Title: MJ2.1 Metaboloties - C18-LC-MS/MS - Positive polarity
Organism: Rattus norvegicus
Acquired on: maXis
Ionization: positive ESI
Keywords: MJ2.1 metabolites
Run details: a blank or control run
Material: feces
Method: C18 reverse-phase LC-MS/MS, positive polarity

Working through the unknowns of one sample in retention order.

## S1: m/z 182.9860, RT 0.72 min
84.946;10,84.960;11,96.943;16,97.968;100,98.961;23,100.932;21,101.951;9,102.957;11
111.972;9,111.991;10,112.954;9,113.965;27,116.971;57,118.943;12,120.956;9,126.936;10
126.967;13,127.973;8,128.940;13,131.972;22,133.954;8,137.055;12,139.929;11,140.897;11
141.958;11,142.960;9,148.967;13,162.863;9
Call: Reads as inorganic or metal-containing ion.

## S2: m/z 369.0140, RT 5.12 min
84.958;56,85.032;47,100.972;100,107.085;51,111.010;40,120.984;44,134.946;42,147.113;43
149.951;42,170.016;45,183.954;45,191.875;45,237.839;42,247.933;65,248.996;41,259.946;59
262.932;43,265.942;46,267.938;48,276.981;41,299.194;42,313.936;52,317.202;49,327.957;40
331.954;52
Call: Reads as inorganic or metal-containing ion.

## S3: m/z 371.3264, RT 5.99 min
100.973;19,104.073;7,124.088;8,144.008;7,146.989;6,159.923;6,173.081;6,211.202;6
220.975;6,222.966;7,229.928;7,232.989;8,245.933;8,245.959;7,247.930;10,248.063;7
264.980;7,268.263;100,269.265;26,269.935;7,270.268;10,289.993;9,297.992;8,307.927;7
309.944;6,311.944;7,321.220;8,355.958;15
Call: Ion formula probably C21H43N2O3+.
Assigned peaks: m/z 268.263 C17H34NO+

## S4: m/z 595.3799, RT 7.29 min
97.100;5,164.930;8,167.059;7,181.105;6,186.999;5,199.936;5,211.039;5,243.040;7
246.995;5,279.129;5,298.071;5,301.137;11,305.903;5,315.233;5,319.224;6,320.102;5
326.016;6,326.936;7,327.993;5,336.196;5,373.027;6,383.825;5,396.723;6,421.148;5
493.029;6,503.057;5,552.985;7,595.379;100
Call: Ion formula probably C31H56NaO9+. This ion alone may not settle the call.

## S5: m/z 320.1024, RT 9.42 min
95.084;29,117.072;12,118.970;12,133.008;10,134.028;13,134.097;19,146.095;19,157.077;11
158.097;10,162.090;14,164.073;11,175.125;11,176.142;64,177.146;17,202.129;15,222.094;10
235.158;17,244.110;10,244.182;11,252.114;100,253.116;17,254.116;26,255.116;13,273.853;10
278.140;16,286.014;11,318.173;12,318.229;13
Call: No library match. Formula: undetermined. Small ions: 158.097 C11H12N+, 134.097 C9H12N+.

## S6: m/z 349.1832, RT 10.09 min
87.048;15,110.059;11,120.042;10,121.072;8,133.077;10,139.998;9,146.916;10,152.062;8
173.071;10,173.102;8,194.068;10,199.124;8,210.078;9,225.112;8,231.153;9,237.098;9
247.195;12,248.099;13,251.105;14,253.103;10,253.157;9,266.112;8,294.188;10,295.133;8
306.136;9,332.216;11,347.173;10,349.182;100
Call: Ion formula probably C18H23F2N4O+.
